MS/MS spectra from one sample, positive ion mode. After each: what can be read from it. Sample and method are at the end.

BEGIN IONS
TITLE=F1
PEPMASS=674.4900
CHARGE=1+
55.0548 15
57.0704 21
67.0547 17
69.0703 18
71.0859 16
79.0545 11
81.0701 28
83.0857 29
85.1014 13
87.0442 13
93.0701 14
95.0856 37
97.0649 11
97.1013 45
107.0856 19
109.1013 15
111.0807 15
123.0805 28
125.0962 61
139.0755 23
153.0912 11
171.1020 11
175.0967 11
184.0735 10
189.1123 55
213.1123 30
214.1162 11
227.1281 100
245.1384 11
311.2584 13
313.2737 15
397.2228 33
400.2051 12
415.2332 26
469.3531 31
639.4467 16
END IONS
Low-mass fragments fit 171.1020 C9H15O3+, 111.0807 C7H11O+, 109.1013 C8H13+, 107.0856 C8H11+, 97.1013 C7H13+, 95.0856 C7H11+, 93.0701 C7H9+, 87.0442 C4H7O2+, 85.1014 C6H13+, 83.0857 C6H11+, 81.0701 C6H9+, 79.0545 C6H7+, 71.0859 C5H11+, 69.0703 C5H9+, 67.0547 C5H7+, 57.0704 C4H9+, 55.0548 C4H7+. RT 349 s.

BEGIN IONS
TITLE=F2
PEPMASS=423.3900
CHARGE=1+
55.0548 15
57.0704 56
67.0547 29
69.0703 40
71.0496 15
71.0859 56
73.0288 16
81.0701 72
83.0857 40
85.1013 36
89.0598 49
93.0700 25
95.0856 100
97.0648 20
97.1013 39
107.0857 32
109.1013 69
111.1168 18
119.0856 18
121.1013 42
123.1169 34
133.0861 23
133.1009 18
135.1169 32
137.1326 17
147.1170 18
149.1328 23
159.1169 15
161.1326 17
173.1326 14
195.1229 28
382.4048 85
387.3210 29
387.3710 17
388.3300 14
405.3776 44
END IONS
Losses from the precursor: 2 H2O to 387.3710. Low-mass fragments fit 173.1326 C13H17+, 161.1326 C12H17+, 159.1169 C12H15+, 149.1328 C11H17+, 147.1170 C11H15+, 137.1326 C10H17+, 135.1169 C10H15+, 123.1169 C9H15+, 119.0856 C9H11+, 111.1168 C8H15+, 109.1013 C8H13+, 107.0857 C8H11+, 97.1013 C7H13+, 95.0856 C7H11+, 93.0700 C7H9+, 89.0598 C4H9O2+, 85.1013 C6H13+, 83.0857 C6H11+, 81.0701 C6H9+, 73.0288 C3H5O2+, 71.0859 C5H11+, 71.0496 C4H7O+, 69.0703 C5H9+, 67.0547 C5H7+, 57.0704 C4H9+, 55.0548 C4H7+. Often a marker: 89.0598 (polyethylene glycol unit); isomers are possible. RT 349 s.

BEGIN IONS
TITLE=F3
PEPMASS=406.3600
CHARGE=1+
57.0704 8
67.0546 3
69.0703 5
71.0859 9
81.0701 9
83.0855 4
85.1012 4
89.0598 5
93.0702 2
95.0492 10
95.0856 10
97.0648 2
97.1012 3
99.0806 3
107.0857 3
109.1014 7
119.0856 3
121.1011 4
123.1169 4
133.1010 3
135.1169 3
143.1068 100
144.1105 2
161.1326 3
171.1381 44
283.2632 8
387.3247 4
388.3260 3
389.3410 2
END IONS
Low-mass fragments fit 109.1014 C8H13+, 95.0856 C7H11+, 81.0701 C6H9+, 71.0859 C5H11+, 69.0703 C5H9+, 57.0704 C4H9+. RT 350 s.

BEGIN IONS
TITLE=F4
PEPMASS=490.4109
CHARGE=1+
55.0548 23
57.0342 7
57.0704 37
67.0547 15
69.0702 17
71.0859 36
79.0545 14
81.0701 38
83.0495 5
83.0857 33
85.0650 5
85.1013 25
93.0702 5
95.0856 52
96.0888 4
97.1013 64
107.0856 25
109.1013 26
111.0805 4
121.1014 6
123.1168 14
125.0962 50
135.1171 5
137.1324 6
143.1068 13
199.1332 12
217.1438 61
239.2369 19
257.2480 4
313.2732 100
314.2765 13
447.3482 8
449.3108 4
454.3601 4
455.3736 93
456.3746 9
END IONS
Ion formula probably C27H56NO6+. RT 350 s.
Assigned peaks: 55.0548: C4H7+ | 57.0342: C3H5O+ | 57.0704: C4H9+ | 67.0547: C5H7+ | 69.0702: C5H9+ | 71.0859: C5H11+ | 79.0545: C6H7+ | 81.0701: C6H9+ | 83.0495: C5H7O+ | 83.0857: C6H11+ | 85.0650: C5H9O+ | 85.1013: C6H13+ | 93.0702: C7H9+ | 95.0856: C7H11+ | 97.1013: C7H13+ | 107.0856: C8H11+ | 109.1013: C8H13+ | 111.0805: C7H11O+ | 123.1168: C9H15+ | 135.1171: C10H15+ | 137.1324: C10H17+ | 143.1068: C8H15O2+ | 199.1332: C11H19O3+ | 217.1438: C11H21O4+ | 239.2369: C16H31O+ | 257.2480: C16H33O2+ | 313.2732: C19H37O3+ | 455.3736: C27H51O5+ loss of H2O + NH3

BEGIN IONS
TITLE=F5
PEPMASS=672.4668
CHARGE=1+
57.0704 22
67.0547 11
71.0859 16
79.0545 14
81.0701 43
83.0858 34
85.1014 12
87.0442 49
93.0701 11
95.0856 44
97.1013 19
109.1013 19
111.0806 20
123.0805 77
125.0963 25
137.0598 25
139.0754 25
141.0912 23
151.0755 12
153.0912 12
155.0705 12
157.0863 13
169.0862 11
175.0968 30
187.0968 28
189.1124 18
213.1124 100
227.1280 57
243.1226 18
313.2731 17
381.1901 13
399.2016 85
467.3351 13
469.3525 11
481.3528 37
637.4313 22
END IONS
Ion formula probably C36H66NO10+. RT 350 s.
Assigned peaks: 57.0704: C4H9+ | 67.0547: C5H7+ | 71.0859: C5H11+ | 79.0545: C6H7+ | 81.0701: C6H9+ | 83.0858: C6H11+ | 85.1014: C6H13+ | 87.0442: C4H7O2+ | 93.0701: C7H9+ | 95.0856: C7H11+ | 97.1013: C7H13+ | 109.1013: C8H13+ | 111.0806: C7H11O+ | 137.0598: C8H9O2+ | 139.0754: C8H11O2+ | 141.0912: C8H13O2+ | 151.0755: C9H11O2+ | 153.0912: C9H13O2+ | 155.0705: C8H11O3+ | 157.0863: C8H13O3+ | 169.0862: C9H13O3+ | 175.0968: C8H15O4+ | 187.0968: C9H15O4+ | 189.1124: C9H17O4+ | 213.1124: C11H17O4+ | 227.1280: C12H19O4+ | 243.1226: C12H19O5+ | 313.2731: C19H37O3+ | 399.2016: C20H31O8+ | 467.3351: C27H47O6+ | 469.3525: C27H49O6+ | 481.3528: C28H49O6+ | 637.4313: C36H61O9+ loss of H2O + NH3

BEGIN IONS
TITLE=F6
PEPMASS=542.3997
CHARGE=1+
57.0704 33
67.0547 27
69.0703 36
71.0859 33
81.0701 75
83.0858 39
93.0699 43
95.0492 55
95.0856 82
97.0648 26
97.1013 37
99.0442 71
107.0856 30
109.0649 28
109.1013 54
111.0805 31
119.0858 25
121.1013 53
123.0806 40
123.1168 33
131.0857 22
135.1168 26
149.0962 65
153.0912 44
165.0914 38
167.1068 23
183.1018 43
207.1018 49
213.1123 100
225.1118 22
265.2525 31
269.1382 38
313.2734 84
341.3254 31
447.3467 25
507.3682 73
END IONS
Low-mass fragments fit 135.1168 C10H15+, 131.0857 C10H11+, 123.1168 C9H15+, 119.0858 C9H11+, 109.1013 C8H13+, 107.0856 C8H11+, 97.1013 C7H13+, 95.0856 C7H11+, 93.0699 C7H9+, 83.0858 C6H11+, 81.0701 C6H9+, 71.0859 C5H11+, 69.0703 C5H9+, 67.0547 C5H7+, 57.0704 C4H9+. RT 351 s.

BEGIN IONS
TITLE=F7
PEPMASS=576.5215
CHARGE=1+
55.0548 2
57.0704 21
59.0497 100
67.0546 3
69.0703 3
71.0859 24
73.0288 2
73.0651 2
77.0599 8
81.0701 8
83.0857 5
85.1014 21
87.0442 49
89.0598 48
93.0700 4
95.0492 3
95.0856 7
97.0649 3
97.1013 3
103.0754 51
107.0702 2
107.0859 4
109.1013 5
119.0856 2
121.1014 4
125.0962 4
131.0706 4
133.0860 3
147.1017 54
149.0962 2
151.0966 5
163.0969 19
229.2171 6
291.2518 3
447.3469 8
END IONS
Formula candidates: C33H70NO6+ (score 0.55, explains 97%). Top candidate: [M+NH4]+ of C33H66O6. Under C33H70NO6+: fragment formulas: 229.2171 C14H29O2+, 163.0969 C7H15O4+, 151.0966 C6H15O4+, 147.1017 C7H15O3+, 131.0706 C6H11O3+, 109.1013 C8H13+, 103.0754 C5H11O2+, 95.0856 C7H11+, 87.0442 C4H7O2+, 85.1014 C6H13+, 83.0857 C6H11+, 81.0701 C6H9+, 77.0599 C3H9O2+, 71.0859 C5H11+, 59.0497 C3H7O+, 57.0704 C4H9+. RT 351 s.

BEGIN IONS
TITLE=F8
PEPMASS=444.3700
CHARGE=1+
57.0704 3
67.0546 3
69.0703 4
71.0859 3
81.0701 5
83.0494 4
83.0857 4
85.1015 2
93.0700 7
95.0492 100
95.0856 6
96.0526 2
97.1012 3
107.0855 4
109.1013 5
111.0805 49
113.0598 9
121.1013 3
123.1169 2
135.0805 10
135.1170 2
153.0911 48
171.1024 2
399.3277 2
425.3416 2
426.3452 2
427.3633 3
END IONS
Ion formula probably C25H50NO5+. (p = 0.69). RT 351 s.
Assigned peaks: 81.0701: C6H9+ | 83.0494: C5H7O+ | 93.0700: C7H9+ | 95.0492: C6H7O+ | 95.0856: C7H11+ | 107.0855: C8H11+ | 109.1013: C8H13+ | 111.0805: C7H11O+ | 113.0598: C6H9O2+ | 135.0805: C9H11O+ | 153.0911: C9H13O2+

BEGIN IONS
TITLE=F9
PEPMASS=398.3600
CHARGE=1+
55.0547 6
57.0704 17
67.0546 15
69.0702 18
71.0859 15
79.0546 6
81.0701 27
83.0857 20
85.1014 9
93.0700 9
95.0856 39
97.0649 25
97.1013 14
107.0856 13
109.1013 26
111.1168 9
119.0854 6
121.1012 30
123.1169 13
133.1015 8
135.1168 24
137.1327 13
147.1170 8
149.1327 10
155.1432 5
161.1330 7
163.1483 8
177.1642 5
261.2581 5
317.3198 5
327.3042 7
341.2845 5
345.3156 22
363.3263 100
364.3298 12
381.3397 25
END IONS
Low-mass fragments fit 163.1483 C12H19+, 161.1330 C12H17+, 149.1327 C11H17+, 147.1170 C11H15+, 137.1327 C10H17+, 135.1168 C10H15+, 123.1169 C9H15+, 119.0854 C9H11+, 111.1168 C8H15+, 109.1013 C8H13+, 107.0856 C8H11+, 97.1013 C7H13+, 95.0856 C7H11+, 93.0700 C7H9+, 85.1014 C6H13+, 83.0857 C6H11+, 81.0701 C6H9+, 79.0546 C6H7+, 71.0859 C5H11+, 69.0702 C5H9+, 67.0546 C5H7+, 57.0704 C4H9+, 55.0547 C4H7+. RT 351 s.

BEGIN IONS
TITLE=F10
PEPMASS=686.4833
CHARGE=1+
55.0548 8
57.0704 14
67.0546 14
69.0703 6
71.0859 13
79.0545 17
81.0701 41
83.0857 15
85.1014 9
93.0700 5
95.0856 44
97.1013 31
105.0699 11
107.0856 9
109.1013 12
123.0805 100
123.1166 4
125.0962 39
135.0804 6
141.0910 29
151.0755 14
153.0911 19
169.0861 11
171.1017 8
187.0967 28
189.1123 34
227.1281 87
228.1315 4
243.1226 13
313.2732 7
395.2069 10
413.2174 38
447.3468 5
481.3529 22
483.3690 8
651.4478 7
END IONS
Ion formula probably C37H68NO10+. RT 352 s.
Assigned peaks: 55.0548: C4H7+ | 57.0704: C4H9+ | 67.0546: C5H7+ | 69.0703: C5H9+ | 71.0859: C5H11+ | 79.0545: C6H7+ | 81.0701: C6H9+ | 83.0857: C6H11+ | 85.1014: C6H13+ | 93.0700: C7H9+ | 95.0856: C7H11+ | 97.1013: C7H13+ | 105.0699: C8H9+ | 107.0856: C8H11+ | 109.1013: C8H13+ | 123.1166: C9H15+ | 135.0804: C9H11O+ | 141.0910: C8H13O2+ | 151.0755: C9H11O2+ | 153.0911: C9H13O2+ | 169.0861: C9H13O3+ | 171.1017: C9H15O3+ | 187.0967: C9H15O4+ | 189.1123: C9H17O4+ | 227.1281: C12H19O4+ | 243.1226: C12H19O5+ | 313.2732: C19H37O3+ | 413.2174: C21H33O8+ | 447.3468: C28H47O4+ | 481.3529: C28H49O6+ | 483.3690: C28H51O6+ | 651.4478: C37H63O9+ loss of H2O + NH3

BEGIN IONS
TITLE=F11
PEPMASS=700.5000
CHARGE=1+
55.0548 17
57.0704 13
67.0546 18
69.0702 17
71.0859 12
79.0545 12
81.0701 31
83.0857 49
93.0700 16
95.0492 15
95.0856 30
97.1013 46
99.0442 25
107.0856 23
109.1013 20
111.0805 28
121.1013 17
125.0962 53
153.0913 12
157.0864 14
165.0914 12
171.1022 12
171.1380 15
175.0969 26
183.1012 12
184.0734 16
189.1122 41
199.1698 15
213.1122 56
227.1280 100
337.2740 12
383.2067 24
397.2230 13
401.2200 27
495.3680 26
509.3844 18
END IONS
Ion formula probably C38H70NO10+. RT 352 s.
Assigned peaks: 55.0548: C4H7+ | 57.0704: C4H9+ | 67.0546: C5H7+ | 69.0702: C5H9+ | 71.0859: C5H11+ | 79.0545: C6H7+ | 81.0701: C6H9+ | 83.0857: C6H11+ | 93.0700: C7H9+ | 95.0492: C6H7O+ | 95.0856: C7H11+ | 97.1013: C7H13+ | 99.0442: C5H7O2+ | 107.0856: C8H11+ | 109.1013: C8H13+ | 111.0805: C7H11O+ | 153.0913: C9H13O2+ | 157.0864: C8H13O3+ | 165.0914: C10H13O2+ | 171.1022: C9H15O3+ | 171.1380: C10H19O2+ | 175.0969: C8H15O4+ | 183.1012: C10H15O3+ | 184.0734: C9H12O4+• | 189.1122: C9H17O4+ | 199.1698: C12H23O2+ | 213.1122: C11H17O4+ | 227.1280: C12H19O4+ | 337.2740: C21H37O3+ | 383.2067: C20H31O7+ | 397.2230: C21H33O7+ | 495.3680: C29H51O6+ | 509.3844: C30H53O6+

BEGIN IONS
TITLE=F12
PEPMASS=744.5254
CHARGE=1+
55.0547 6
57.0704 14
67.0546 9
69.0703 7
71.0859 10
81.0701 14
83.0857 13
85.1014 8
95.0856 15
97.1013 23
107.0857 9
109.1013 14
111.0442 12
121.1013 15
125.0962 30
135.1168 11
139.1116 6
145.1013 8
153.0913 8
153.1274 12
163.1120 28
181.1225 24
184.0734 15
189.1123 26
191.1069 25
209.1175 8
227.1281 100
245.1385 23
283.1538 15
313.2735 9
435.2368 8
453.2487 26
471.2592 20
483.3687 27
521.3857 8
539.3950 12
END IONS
Ion formula probably C40H74NO11+. RT 352 s.
Assigned peaks: 55.0547: C4H7+ | 57.0704: C4H9+ | 67.0546: C5H7+ | 69.0703: C5H9+ | 71.0859: C5H11+ | 81.0701: C6H9+ | 83.0857: C6H11+ | 85.1014: C6H13+ | 95.0856: C7H11+ | 97.1013: C7H13+ | 107.0857: C8H11+ | 109.1013: C8H13+ | 111.0442: C6H7O2+ | 135.1168: C10H15+ | 139.1116: C9H15O+ | 145.1013: C11H13+ | 153.0913: C9H13O2+ | 153.1274: C10H17O+ | 163.1120: C11H15O+ | 181.1225: C11H17O2+ | 184.0734: C9H12O4+• | 189.1123: C9H17O4+ | 191.1069: C12H15O2+ | 209.1175: C12H17O3+ | 227.1281: C12H19O4+ | 245.1385: C12H21O5+ | 283.1538: C15H23O5+ | 313.2735: C19H37O3+ | 471.2592: C24H39O9+ | 483.3687: C28H51O6+ | 521.3857: C31H53O6+ | 539.3950: C31H55O7+

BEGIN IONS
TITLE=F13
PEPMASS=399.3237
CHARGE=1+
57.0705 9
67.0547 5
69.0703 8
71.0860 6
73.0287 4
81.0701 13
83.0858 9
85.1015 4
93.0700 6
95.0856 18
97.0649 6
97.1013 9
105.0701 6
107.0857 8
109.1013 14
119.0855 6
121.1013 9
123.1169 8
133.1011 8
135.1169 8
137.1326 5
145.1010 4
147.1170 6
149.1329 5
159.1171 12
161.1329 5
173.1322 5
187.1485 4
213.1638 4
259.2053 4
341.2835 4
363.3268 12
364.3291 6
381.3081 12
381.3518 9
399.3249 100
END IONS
Ion formula probably C27H43O2+. This scan alone may not settle the call. (p = 0.87). RT 353 s.
Assigned peaks: 57.0705: C4H9+ | 67.0547: C5H7+ | 69.0703: C5H9+ | 71.0860: C5H11+ | 73.0287: C3H5O2+ | 81.0701: C6H9+ | 83.0858: C6H11+ | 85.1015: C6H13+ | 93.0700: C7H9+ | 95.0856: C7H11+ | 97.0649: C6H9O+ | 97.1013: C7H13+ | 105.0701: C8H9+ | 107.0857: C8H11+ | 109.1013: C8H13+ | 119.0855: C9H11+ | 123.1169: C9H15+ | 135.1169: C10H15+ | 137.1326: C10H17+ | 145.1010: C11H13+ | 147.1170: C11H15+ | 149.1329: C11H17+ | 159.1171: C12H15+ | 161.1329: C12H17+ | 173.1322: C13H17+ | 187.1485: C14H19+ | 213.1638: C16H21+ | 259.2053: C18H27O+ | 341.2835: C24H37O+ loss of C3H6O | 399.3249: precursor

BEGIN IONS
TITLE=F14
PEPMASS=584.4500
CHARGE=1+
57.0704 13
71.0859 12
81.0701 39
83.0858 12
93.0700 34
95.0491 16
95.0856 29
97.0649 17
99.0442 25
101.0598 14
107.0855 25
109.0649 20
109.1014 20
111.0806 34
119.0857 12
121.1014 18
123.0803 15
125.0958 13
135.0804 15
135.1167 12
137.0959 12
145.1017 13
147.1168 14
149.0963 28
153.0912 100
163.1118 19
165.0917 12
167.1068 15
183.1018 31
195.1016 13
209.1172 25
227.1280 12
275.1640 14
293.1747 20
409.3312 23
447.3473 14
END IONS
C33H62NO7+; most likely C33H58O7 as [M+NH4]+. No structure assigned. (p = 0.88). RT 353 s.
Assigned peaks: 57.0704: C4H9+ | 71.0859: C5H11+ | 81.0701: C6H9+ | 83.0858: C6H11+ | 93.0700: C7H9+ | 95.0491: C6H7O+ | 95.0856: C7H11+ | 97.0649: C6H9O+ | 99.0442: C5H7O2+ | 101.0598: C5H9O2+ | 107.0855: C8H11+ | 109.0649: C7H9O+ | 109.1014: C8H13+ | 111.0806: C7H11O+ | 119.0857: C9H11+ | 135.0804: C9H11O+ | 135.1167: C10H15+ | 137.0959: C9H13O+ | 145.1017: C11H13+ | 147.1168: C11H15+ | 149.0963: C10H13O+ | 153.0912: C9H13O2+ | 163.1118: C11H15O+ | 165.0917: C10H13O2+ | 167.1068: C10H15O2+ | 183.1018: C10H15O3+ | 195.1016: C11H15O3+ | 209.1172: C12H17O3+ | 227.1280: C12H19O4+ | 275.1640: C17H23O3+ | 293.1747: C17H25O4+ | 409.3312: C25H45O4+

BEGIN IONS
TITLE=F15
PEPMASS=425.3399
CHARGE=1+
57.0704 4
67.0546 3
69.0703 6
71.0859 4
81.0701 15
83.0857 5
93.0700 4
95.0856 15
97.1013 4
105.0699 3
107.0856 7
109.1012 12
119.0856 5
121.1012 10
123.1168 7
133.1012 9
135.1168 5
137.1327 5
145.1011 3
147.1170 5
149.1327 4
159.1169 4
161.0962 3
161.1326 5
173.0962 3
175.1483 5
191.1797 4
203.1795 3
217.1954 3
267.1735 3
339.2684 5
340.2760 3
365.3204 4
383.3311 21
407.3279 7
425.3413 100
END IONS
The ion is C29H45O2+. Likely class: Steroids and steroid derivatives. This scan alone may not settle the call. (p = 0.95). RT 353 s.
Assigned peaks: 57.0704: C4H9+ | 67.0546: C5H7+ | 69.0703: C5H9+ | 71.0859: C5H11+ | 81.0701: C6H9+ | 83.0857: C6H11+ | 93.0700: C7H9+ | 95.0856: C7H11+ | 97.1013: C7H13+ | 105.0699: C8H9+ | 107.0856: C8H11+ | 109.1012: C8H13+ | 119.0856: C9H11+ | 123.1168: C9H15+ | 135.1168: C10H15+ | 137.1327: C10H17+ | 145.1011: C11H13+ | 147.1170: C11H15+ | 149.1327: C11H17+ | 159.1169: C12H15+ | 161.0962: C11H13O+ | 161.1326: C12H17+ | 173.0962: C12H13O+ | 175.1483: C13H19+ | 191.1797: C14H23+ | 203.1795: C15H23+ | 217.1954: C16H25+ | 267.1735: C19H23O+ | 339.2684: C24H35O+ loss of C5H10O | 340.2760: C24H36O+• | 365.3204: C27H41+ loss of C2H4O2 | 383.3311: C27H43O+ loss of C2H2O | 425.3413: precursor

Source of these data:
Source: Homo sapiens
Instrument: Q Exactive
Study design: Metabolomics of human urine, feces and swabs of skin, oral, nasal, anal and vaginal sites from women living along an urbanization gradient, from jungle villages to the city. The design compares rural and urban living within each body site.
Run details: method: C18 positive ESI, Q Exactive; extract: ethanol-water (9:1); material: nasal cavity; clinical group: healthy
Data set: Amerindians UrbanizationGradient
Repository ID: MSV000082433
